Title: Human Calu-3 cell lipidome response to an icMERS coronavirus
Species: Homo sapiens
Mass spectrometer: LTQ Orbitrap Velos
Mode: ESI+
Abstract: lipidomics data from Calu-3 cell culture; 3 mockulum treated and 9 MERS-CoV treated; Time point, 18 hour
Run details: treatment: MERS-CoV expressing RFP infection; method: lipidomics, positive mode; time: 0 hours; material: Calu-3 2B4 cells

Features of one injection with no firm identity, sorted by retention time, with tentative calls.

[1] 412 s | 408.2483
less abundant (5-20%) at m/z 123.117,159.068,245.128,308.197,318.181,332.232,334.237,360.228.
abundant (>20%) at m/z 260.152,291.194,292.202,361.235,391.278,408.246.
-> Best ion formula, uncertain: C21H34N3O5+.
Peak formulas, by exact mass: 123.117 = C9H15+ | 245.128 = C14H17N2O2+ | 260.152 = C15H20N2O2+• | 291.194 = C16H25N3O2+• | 292.202 = C16H26N3O2+ | 308.197 = C16H26N3O3+ | 318.181 = C17H24N3O3+ loss of C4H10O2 | 332.232 = C19H30N3O2+ loss of C2H4O3 | 334.237 = C20H32NO3+ loss of CH2N2O2 | 360.228 = C20H30N3O3+ loss of CH4O2 | 361.235 = C20H31N3O3+• | 408.246 = C21H34N3O5+ (precursor)

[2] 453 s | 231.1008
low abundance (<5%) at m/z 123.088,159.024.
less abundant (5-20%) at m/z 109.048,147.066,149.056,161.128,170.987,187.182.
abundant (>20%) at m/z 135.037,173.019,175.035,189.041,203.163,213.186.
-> Composition C14H15O3+; not identified further. A better scan would help confirm this. Some main peaks are unassigned, so the spectrum may be mixed.

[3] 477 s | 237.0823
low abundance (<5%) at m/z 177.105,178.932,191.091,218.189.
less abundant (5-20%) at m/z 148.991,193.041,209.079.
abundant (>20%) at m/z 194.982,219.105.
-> Reads as calcium adduct ion (CaC8H21O3S+). A better scan would help confirm this.

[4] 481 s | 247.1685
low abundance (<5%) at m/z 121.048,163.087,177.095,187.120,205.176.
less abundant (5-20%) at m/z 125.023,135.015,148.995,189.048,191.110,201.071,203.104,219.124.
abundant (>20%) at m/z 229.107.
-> Composition C16H23O2+; not identified further. A better scan would help confirm this. Some main peaks are unassigned, so the spectrum may be mixed.

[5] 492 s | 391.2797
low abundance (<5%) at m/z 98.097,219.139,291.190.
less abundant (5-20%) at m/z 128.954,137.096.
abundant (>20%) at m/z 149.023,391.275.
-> Best ion formula, uncertain: C22H40NaO4+.

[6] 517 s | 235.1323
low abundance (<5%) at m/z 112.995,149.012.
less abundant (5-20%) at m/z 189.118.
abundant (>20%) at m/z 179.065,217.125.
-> Best ion formula, uncertain: C14H19O3+.

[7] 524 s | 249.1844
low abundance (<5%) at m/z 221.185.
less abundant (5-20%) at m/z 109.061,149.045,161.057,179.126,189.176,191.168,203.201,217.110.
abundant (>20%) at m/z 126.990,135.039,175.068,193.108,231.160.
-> Composition C16H25O2+; not identified further. A better scan would help confirm this. Some main peaks are unassigned, so the spectrum may be mixed.

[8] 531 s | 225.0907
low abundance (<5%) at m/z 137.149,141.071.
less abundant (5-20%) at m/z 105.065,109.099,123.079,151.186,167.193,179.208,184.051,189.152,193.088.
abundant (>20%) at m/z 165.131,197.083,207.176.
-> Composition C15H13O2+; not identified further. A better scan would help confirm this. Some main peaks are unassigned, so the spectrum may be mixed.

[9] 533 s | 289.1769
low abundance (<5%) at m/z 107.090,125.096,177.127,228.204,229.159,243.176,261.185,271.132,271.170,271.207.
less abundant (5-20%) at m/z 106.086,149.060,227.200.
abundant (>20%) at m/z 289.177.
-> Low-mass fragments fit 125.096 C8H13O+, 106.086 C4H12NO2+.

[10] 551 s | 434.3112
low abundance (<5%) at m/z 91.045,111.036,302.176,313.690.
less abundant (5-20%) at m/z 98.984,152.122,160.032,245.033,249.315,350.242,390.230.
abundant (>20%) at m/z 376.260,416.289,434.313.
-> Best ion formula, uncertain: C23H40N5O3+. This ion alone may not settle the call.
Peak formulas, by exact mass: 302.176 = C18H24NO3+ | 350.242 = C19H32N3O3+ loss of C4H8N2 | 376.260 = C21H34N3O3+ loss of C2H6N2 | 434.313 = C23H40N5O3+ (precursor)

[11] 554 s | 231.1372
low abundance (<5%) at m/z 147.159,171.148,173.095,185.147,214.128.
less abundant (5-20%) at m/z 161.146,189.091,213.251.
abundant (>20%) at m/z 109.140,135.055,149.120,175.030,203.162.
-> Composition C15H19O2+; not identified further. A better scan would help confirm this. Some main peaks are unassigned, so the spectrum may be mixed.

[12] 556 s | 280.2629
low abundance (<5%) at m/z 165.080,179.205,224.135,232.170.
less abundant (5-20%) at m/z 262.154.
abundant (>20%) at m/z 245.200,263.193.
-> Composition C18H34NO+; not identified further. A better scan would help confirm this. Some main peaks are unassigned, so the spectrum may be mixed.

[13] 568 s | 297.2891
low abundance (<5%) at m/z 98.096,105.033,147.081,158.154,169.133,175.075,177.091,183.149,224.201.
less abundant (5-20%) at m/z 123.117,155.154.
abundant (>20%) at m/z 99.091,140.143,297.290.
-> C18H37N2O+; most likely C18H36N2O as [M+H]+. No structure assigned.
Peak formulas, by exact mass: 98.096 = C6H12N+ | 99.091 = C5H11N2+ | 123.117 = C9H15+ | 140.143 = C9H18N+ | 155.154 = C9H19N2+ | 158.154 = C9H20NO+ | 169.133 = C9H17N2O+ | 183.149 = C10H19N2O+ | 224.201 = C14H26NO+ loss of C4H11N | 297.290 = C18H37N2O+ (precursor)
Ranked candidates for C18H36N2O [M+H]+: N-(2,2,6,6-tetramethylpiperidin-4-yl)nonanamide, CCCCCCCCC(=O)NC1CC(C)(C)NC(C)(C)C1 0.16 | CC1(C)CC(OC2CC(C)(C)NC(C)(C)C2)CC(C)(C)N1 0.14 | CC1(C)CCCC(C)(C)N1N1C(C)(C)CC(O)CC1(C)C 0.10 | not listed 0.60

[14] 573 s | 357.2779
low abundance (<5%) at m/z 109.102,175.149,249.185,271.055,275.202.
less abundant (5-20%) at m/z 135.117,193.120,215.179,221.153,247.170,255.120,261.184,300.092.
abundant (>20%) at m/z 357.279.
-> Composition C24H37O2+; not identified further.

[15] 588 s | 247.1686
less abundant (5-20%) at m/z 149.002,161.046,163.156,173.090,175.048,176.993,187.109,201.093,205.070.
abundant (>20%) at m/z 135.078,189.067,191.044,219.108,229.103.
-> Composition C16H23O2+; not identified further. A better scan would help confirm this. Some main peaks are unassigned, so the spectrum may be mixed.

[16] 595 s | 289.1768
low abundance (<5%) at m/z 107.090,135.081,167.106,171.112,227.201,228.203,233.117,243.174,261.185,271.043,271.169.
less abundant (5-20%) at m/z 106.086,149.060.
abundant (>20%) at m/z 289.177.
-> Low-mass fragments fit 135.081 C9H11O+, 106.086 C4H12NO2+.

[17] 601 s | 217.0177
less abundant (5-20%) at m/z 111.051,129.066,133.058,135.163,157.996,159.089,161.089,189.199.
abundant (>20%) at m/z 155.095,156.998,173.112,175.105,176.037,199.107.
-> Losses from the precursor: C2H4O2 to 156.998.

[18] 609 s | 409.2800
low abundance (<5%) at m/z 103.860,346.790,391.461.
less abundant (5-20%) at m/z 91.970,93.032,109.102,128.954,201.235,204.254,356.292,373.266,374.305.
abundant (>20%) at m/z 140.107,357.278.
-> Low-mass fragments fit 140.107 C8H14NO+, 109.102 C8H13+.

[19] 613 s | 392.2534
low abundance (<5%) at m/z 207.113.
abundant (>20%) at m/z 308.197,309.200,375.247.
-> Composition C21H34N3O4+; not identified further. A better scan would help confirm this. Some main peaks are unassigned, so the spectrum may be mixed.

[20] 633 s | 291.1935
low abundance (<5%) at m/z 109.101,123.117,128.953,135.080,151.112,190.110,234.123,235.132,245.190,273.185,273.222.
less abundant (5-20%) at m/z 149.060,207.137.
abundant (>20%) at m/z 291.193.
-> Losses from the precursor: H2O to 273.185, CH2O2 to 245.190, C4H8 to 235.132. Low-mass fragments fit 151.112 C10H15O+, 123.117 C9H15+, 109.101 C8H13+.

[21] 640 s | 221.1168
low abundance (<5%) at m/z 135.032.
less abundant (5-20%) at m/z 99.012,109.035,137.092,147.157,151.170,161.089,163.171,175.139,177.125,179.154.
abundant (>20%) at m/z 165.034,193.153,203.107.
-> Composition C13H17O3+; not identified further. A better scan would help confirm this. Some main peaks are unassigned, so the spectrum may be mixed.

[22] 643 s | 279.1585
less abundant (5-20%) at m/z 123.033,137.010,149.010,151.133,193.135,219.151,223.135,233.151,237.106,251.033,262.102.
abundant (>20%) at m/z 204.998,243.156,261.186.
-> Composition C16H23O4+; not identified further. A better scan would help confirm this. Some main peaks are unassigned, so the spectrum may be mixed.

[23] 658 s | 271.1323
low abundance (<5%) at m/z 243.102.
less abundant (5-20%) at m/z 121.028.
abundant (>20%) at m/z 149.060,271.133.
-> Likely bis(4-ethoxyphenyl)methanone, CCOc1ccc(C(=O)c2ccc(OCC)cc2)cc1 (C17H18O3, [M+H]+).
Peak formulas, by exact mass: 121.028 = C7H5O2+ | 149.060 = C9H9O2+ (piece *C(=O)c1ccc(OCC)cc1) | 243.102 = C15H15O3+ loss of C2H4 | 271.133 = C17H19O3+ (precursor)
Ranked candidates for C17H18O3 [M+H]+: bis(4-ethoxyphenyl)methanone, CCOc1ccc(C(=O)c2ccc(OCC)cc2)cc1 0.75 | bis(3-ethyl-4-hydroxyphenyl)methanone, CCc1cc(C(=O)c2ccc(O)c(CC)c2)ccc1O 0.03 | not listed 0.22

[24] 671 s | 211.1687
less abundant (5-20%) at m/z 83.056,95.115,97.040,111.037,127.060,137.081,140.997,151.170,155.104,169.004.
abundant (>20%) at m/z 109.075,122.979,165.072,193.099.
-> Composition C13H23O2+; not identified further. A better scan would help confirm this. Some main peaks are unassigned, so the spectrum may be mixed.

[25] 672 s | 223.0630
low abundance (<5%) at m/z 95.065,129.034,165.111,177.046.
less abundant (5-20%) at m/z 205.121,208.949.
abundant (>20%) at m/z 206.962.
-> Likely siloxane background ion. A better scan would help confirm this.

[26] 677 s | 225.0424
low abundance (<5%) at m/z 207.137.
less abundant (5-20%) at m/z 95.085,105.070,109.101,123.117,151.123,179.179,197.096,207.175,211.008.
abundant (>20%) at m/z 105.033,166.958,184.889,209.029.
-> Low-mass fragments fit 105.070 C8H9+.

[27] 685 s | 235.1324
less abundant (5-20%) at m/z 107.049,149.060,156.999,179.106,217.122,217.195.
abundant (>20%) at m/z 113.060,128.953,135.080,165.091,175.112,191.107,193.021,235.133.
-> C14H19O3+; most likely C14H18O3 as [M+H]+. No structure assigned.
Peak formulas, by exact mass: 107.049 = C7H7O+ | 113.060 = C6H9O2+ | 135.080 = C9H11O+ | 149.060 = C9H9O2+ loss of C5H10O | 165.091 = C10H13O2+ loss of C4H6O | 175.112 = C12H15O+ loss of C2H4O2 | 179.106 = C11H15O2+ loss of C3H4O | 191.107 = C12H15O2+ loss of C2H4O | 217.122 = C14H17O2+ loss of H2O | 235.133 = C14H19O3+ (precursor)

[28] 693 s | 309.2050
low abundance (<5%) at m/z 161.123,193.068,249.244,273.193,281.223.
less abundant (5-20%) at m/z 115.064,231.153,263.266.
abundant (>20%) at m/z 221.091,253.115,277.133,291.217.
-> Composition C18H29O4+; not identified further. A better scan would help confirm this. Some main peaks are unassigned, so the spectrum may be mixed.

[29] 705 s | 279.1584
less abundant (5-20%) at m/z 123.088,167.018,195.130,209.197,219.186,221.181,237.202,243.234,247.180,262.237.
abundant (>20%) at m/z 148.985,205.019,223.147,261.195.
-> Composition C16H23O4+; not identified further. A better scan would help confirm this. Some main peaks are unassigned, so the spectrum may be mixed.
